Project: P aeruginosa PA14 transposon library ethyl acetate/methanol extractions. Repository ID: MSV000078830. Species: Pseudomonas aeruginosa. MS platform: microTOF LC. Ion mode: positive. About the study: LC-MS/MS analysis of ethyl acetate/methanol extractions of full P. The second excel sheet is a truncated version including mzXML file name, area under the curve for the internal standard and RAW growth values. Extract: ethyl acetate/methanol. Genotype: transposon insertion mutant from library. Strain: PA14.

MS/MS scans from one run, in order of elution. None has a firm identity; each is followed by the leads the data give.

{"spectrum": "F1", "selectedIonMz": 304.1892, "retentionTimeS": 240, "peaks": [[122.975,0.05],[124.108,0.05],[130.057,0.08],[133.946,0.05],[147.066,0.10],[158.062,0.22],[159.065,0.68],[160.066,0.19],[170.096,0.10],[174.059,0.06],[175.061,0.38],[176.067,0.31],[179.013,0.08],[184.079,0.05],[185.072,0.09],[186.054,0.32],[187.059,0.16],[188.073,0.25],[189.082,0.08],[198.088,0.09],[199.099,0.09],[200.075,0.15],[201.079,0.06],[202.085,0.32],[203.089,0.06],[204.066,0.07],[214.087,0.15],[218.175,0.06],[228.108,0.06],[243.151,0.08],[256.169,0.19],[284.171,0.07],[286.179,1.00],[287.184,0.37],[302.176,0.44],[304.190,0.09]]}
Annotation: Tentative composition C18H26NO3+.

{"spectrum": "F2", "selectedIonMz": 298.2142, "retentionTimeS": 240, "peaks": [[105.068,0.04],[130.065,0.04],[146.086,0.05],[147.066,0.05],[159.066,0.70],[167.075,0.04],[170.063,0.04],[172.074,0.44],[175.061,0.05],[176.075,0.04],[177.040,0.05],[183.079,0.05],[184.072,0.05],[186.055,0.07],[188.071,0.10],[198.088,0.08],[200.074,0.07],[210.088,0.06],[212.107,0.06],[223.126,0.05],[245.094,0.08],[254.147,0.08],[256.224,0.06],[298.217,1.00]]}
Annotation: Tentative composition C20H28NO+. Likely class: Quinolines and derivatives. Estimated probability 0.63.
Fragment ions: m/z 130.065 C9H8N+; m/z 172.074 C11H10NO+; m/z 183.079 C13H11O+; m/z 212.107 C14H14NO+ loss of C6H14; m/z 298.217 precursor
Possible structures for C20H27NO [M+H]+ (probability): 2-undec-3-enyl-1H-quinolin-4-one, CCCCCCCC=CCCc1cc(=O)c2ccccc2[nH]1 (0.24); 2-[(Z)-undec-4-enyl]-1H-quinolin-4-one, CCCCCCC=CCCCc1cc(=O)c2ccccc2[nH]1 (0.10); none of these (0.66)

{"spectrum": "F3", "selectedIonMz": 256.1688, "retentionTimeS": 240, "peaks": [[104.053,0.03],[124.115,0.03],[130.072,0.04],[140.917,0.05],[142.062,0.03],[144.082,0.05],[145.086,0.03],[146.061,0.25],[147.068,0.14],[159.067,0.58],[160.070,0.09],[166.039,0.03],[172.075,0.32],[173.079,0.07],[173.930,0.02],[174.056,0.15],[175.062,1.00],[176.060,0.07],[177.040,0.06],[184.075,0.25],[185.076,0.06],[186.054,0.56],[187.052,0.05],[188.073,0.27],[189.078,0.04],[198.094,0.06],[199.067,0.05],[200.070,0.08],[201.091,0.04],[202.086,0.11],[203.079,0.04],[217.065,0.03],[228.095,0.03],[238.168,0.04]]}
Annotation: Ion formula C17H22NO+; adduct and structure open. Possibly formed in the source. Much of the strong signal is not assigned to this ion.

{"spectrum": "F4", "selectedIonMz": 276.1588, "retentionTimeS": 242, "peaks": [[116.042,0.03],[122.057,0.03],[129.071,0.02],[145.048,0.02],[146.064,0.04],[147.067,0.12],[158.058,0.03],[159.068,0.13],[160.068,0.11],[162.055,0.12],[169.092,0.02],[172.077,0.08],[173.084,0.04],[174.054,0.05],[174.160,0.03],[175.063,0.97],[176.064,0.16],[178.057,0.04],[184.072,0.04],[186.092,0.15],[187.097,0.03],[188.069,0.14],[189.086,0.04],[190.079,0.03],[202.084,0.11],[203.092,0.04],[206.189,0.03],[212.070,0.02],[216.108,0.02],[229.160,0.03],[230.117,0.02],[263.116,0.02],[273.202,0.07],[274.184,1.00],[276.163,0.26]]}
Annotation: Ion C16H22NO3+, likely [M+H]+ of C16H21NO3; structure open. Estimated probability 0.87.
Fragment ions: m/z 162.055 C9H8NO2+; m/z 172.077 C11H10NO+; m/z 174.054 C10H8NO2+; m/z 186.092 C12H12NO+ loss of C4H10O2; m/z 188.069 C11H10NO2+ loss of C5H12O; m/z 202.084 C12H12NO2+ loss of C4H10O
Possible structures (probability): 2-heptyl-1,3-dihydroxyquinolin-4-one, CCCCCCCc1c(O)c(=O)c2ccccc2n1O as [M+H]+ (0.14); 1-hydroxy-2-(7-hydroxyheptyl)quinolin-1-ium-4-ol, OCCCCCCCc1cc(O)c2ccccc2[n+]1O as [M+H]+ (0.11); 3-hydroxy-2-(7-hydroxyheptyl)-1H-quinolin-4-one, OCCCCCCCc1nc2ccccc2c(O)c1O as [M+H]+ (in silico) (0.11); none of these (0.64)

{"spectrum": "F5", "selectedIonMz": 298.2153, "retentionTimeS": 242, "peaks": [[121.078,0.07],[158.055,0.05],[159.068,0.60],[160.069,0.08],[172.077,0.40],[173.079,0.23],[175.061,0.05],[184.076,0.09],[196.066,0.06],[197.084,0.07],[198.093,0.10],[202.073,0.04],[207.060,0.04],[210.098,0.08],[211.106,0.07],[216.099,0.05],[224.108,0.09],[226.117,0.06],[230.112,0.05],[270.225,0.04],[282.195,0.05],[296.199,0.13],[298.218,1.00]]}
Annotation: Tentative composition C20H28NO+. This scan alone may not settle the call. Estimated probability 0.70.
Fragment ions: m/z 172.077 C11H10NO+; m/z 184.076 C12H10NO+; m/z 198.093 C13H12NO+; m/z 298.218 precursor

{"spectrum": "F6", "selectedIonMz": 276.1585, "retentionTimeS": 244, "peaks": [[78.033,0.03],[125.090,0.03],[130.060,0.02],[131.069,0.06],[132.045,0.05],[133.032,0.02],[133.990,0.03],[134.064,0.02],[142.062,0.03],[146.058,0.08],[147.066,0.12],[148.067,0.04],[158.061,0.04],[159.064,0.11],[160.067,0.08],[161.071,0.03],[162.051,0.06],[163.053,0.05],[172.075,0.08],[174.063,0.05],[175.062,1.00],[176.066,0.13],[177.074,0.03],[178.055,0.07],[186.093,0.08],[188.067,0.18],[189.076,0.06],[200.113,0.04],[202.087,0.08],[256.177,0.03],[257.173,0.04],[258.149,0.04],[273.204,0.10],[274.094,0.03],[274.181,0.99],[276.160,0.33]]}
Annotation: Ion C16H22NO3+, likely [M+H]+ of C16H21NO3; structure open.

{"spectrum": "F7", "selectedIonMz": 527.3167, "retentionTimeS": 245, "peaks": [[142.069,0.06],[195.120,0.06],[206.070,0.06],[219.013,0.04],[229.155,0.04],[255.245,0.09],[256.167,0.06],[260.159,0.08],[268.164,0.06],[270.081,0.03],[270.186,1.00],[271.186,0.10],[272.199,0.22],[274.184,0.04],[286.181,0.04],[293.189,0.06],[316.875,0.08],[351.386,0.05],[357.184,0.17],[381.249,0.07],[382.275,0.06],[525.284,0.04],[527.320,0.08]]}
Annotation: Tentative composition C26H48NaO9+. This scan alone may not settle the call. Much of the strong signal is not assigned to this ion.

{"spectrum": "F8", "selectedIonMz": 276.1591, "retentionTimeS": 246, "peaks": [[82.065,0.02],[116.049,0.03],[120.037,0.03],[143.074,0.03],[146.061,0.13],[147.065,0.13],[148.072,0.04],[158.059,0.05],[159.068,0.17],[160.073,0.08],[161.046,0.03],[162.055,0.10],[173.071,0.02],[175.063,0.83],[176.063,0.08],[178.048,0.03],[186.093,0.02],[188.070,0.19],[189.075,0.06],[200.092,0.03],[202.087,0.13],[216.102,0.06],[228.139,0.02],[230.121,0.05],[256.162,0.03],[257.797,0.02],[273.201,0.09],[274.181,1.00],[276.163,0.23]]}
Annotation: Ion C16H22NO3+, likely [M+H]+ of C16H21NO3; structure open. Likely class: Quinolines and derivatives. Estimated probability 0.88.
Fragment ions: m/z 146.061 C9H8NO+; m/z 158.059 C10H8NO+; m/z 162.055 C9H8NO2+; m/z 188.070 C11H10NO2+ loss of C5H12O; m/z 202.087 C12H12NO2+ loss of C4H10O; m/z 216.102 C13H14NO2+ loss of C3H8O
Possible structures (probability): 2-heptyl-1,3-dihydroxyquinolin-4-one, CCCCCCCc1c(O)c(=O)c2ccccc2n1O as [M+H]+ (0.14); 1-hydroxy-2-(7-hydroxyheptyl)quinolin-1-ium-4-ol, OCCCCCCCc1cc(O)c2ccccc2[n+]1O as [M+H]+ (0.11); 3-hydroxy-2-(7-hydroxyheptyl)-1H-quinolin-4-one, OCCCCCCCc1nc2ccccc2c(O)c1O as [M+H]+ (in silico) (0.11); none of these (0.64)

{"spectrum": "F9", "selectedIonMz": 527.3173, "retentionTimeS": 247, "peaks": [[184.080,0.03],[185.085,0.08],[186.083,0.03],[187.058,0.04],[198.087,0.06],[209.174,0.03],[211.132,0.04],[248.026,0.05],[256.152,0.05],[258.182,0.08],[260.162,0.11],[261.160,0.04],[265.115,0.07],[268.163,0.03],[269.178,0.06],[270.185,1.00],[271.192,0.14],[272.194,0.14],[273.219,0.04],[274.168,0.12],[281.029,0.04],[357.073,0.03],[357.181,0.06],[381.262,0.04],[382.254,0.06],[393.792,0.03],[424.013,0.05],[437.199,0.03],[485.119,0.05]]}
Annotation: Tentatively Rha-C10-C10, CCCCCCCC(CC(=O)O)OC(=O)CC(CCCCCCC)OC1OC(C)C(O)C(O)C1O or a related isomer (C26H48O9, [M+Na]+). This scan alone may not settle the call. Estimated probability 0.53.
Fragment ions: m/z 269.178 C15H25O4+; m/z 271.192 C15H27O4+
Possible structures for C26H48O9 [M+Na]+ (probability): Rha-C10-C10, CCCCCCCC(CC(=O)O)OC(=O)CC(CCCCCCC)OC1OC(C)C(O)C(O)C1O (0.53); none of these (0.47)

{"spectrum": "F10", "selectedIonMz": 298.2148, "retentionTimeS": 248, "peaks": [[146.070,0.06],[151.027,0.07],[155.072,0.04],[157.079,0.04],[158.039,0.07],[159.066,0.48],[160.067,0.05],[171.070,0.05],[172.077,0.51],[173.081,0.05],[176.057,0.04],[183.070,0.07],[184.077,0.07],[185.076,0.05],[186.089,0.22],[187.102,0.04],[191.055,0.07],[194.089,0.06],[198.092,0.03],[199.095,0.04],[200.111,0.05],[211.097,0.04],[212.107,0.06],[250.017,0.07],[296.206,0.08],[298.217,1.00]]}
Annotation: Ion C20H28NO+, likely [M+H]+ of C20H27NO; structure open.

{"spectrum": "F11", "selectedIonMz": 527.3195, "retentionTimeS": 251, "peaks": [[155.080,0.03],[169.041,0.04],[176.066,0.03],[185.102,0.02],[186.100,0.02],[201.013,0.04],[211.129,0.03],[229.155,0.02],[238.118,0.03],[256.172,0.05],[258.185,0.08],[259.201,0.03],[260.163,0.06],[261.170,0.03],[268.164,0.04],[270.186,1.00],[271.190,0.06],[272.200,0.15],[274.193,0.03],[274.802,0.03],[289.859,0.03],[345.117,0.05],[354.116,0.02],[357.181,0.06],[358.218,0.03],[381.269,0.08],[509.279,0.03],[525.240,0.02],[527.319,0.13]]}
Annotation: Tentative composition C26H48NaO9+. Much of the strong signal is not assigned to this ion.

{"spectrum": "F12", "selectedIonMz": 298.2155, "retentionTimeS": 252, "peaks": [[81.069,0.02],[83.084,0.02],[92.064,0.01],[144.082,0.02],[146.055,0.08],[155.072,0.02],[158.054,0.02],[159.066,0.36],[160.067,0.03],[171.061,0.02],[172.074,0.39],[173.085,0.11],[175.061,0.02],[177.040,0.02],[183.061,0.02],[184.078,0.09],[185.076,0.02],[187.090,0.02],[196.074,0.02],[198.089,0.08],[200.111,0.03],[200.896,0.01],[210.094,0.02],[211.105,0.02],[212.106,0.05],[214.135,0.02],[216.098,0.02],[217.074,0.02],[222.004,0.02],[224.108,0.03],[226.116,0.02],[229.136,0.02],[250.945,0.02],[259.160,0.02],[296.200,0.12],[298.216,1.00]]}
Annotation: Tentative composition C20H28NO+. This scan alone may not settle the call. Estimated probability 0.84.
Fragment ions: m/z 81.069 C6H9+; m/z 83.084 C6H11+; m/z 144.082 C10H10N+; m/z 172.074 C11H10NO+; m/z 184.078 C12H10NO+; m/z 212.106 C14H14NO+ loss of C6H14; m/z 298.216 precursor

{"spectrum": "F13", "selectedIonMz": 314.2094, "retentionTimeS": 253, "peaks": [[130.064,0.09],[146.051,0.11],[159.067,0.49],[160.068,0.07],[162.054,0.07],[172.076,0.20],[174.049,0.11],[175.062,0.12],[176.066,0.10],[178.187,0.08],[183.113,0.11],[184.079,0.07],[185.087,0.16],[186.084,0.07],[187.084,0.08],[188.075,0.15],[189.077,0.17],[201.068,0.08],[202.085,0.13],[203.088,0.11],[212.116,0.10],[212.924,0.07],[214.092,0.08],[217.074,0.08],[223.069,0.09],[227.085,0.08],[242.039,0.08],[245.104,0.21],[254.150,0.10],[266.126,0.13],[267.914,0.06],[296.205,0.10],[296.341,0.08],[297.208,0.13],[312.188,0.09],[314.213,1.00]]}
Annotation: Tentative composition C20H28NO2+.

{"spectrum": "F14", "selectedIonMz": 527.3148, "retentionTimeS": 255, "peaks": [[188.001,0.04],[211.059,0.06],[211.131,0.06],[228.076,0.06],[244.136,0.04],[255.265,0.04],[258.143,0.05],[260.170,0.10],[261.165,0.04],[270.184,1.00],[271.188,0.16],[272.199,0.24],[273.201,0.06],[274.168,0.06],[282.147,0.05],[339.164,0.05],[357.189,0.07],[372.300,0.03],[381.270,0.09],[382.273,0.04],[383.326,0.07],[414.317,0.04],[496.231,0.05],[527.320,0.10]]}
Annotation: Tentatively Rha-C10-C10, CCCCCCCC(CC(=O)O)OC(=O)CC(CCCCCCC)OC1OC(C)C(O)C(O)C1O or a related isomer (C26H48O9, [M+Na]+). Estimated probability 0.56.
Fragment ions: m/z 255.265 C17H35O+; m/z 339.164 C14H27O9+; m/z 527.320 precursor
Possible structures for C26H48O9 [M+Na]+ (probability): Rha-C10-C10, CCCCCCCC(CC(=O)O)OC(=O)CC(CCCCCCC)OC1OC(C)C(O)C(O)C1O (0.56); none of these (0.44)

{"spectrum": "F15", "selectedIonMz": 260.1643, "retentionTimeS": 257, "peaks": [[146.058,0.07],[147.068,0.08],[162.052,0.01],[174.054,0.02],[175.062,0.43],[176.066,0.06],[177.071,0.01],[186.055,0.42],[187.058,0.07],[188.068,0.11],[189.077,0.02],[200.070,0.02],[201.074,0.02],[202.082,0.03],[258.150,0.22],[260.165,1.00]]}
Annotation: Ion C16H22NO2+, likely [M+H]+ of C16H21NO2; structure open.

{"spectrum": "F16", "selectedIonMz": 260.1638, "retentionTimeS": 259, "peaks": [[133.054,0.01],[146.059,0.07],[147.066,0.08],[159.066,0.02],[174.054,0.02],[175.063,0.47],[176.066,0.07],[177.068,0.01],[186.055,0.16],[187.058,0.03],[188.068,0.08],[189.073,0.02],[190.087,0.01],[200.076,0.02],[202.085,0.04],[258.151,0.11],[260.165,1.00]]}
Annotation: Ion C16H22NO2+, likely [M+H]+ of C16H21NO2; structure open. Estimated probability 0.78.
Fragment ions: m/z 146.059 C9H8NO+; m/z 174.054 C10H8NO2+ loss of C6H14; m/z 188.068 C11H10NO2+ loss of C5H12; m/z 202.085 C12H12NO2+ loss of C4H10; m/z 260.165 precursor
Possible structures for C16H21NO2 [M+H]+ (probability): 2-heptyl-3-hydroxy-4(1H)-Quinolone, CCCCCCCc1nc2ccccc2c(O)c1O (0.38); none of these (0.62)
